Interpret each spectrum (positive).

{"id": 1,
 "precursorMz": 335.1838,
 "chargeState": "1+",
 "peakList": {"97.0649": [0.04, "C6H9O+"],"99.0441": [0.06, "C5H7O2+"],"109.1015": [0.03, "C8H13+"],"123.0803": [0.03, "C8H11O+"],"125.0963": [0.03, "C8H13O+"],"130.0653": 0.05,"133.1014": [0.03, "C10H13+"],"166.0865": 0.04,"176.0710": 0.08,"221.0786": [0.09, "C10H14NaO4+ (loss of C7H14O)"],"222.0764": 0.03,"257.1282": 0.05,"285.1240": 0.04,"335.1827": [1.00, "C17H28NaO5+ precursor"]}}
Call: Ion C17H28NaO5+, likely [M+Na]+ of C17H28O5; structure open. This ion alone may not settle the call. Confidence 0.71. RT 195 s.

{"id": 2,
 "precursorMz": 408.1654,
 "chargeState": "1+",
 "peakList": {"59.0495": [0.07, "C3H7O+"],"89.0597": [0.08, "C4H9O2+"],"99.0440": [0.08, "C5H7O2+"],"109.0649": [0.07, "C7H9O+"],"123.0805": [0.07, "C8H11O+"],"167.0703": [0.14, "C9H11O3+"],"251.1253": 0.08,"271.0959": [0.06, "C16H15O4+ (loss of C4H11NO4)"],"281.0808": [0.07, "C17H13O4+ (loss of C3H13NO4)"],"313.1068": [0.46, "C18H17O5+ (loss of C2H9NO3)"],"314.1103": 0.12,"355.1175": [1.00, "C20H19O6+ (loss of 2 H2O + NH3)"],"356.1211": 0.28,"373.1279": [0.13, "C20H21O7+ (loss of H2O + NH3)"]}}
Call: Tentatively COc1cc(CCC(=O)O)cc(-c2cc(CCC(=O)O)cc(OC)c2O)c1O (C20H22O8, [M+NH4]+). Confidence 0.57. RT 199 s.
Possible structures for C20H22O8 [M+NH4]+ (probability): 0.57 COc1cc(CCC(=O)O)cc(-c2cc(CCC(=O)O)cc(OC)c2O)c1O; 0.43 other

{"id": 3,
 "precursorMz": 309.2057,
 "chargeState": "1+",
 "peakList": {"85.0649": [0.53, "C5H9O+"],"99.0440": [0.88, "C5H7O2+"],"107.0856": [0.89, "C8H11+"],"109.0649": [0.78, "C7H9O+"],"109.1012": [0.70, "C8H13+"],"121.1013": [0.76, "C9H13+ (loss of C9H16O4)"],"123.0805": [0.80, "C8H11O+ (loss of C10H18O3)"],"125.0962": [0.65, "C8H13O+ (loss of C10H16O3)"],"127.0755": [0.60, "C7H11O2+ (loss of C11H18O2)"],"127.1120": [0.52, "C8H15O+ (loss of C10H14O3)"],"135.0808": [0.56, "C9H11O+ (loss of C9H18O3)"],"291.1949": [0.54, "C18H27O3+ (loss of H2O)"],"292.2268": 1.00,"309.2039": [0.58, "C18H29O4+ precursor"]}}
Call: The ion is C18H29O4+. Confidence 1.00. RT 199 s.

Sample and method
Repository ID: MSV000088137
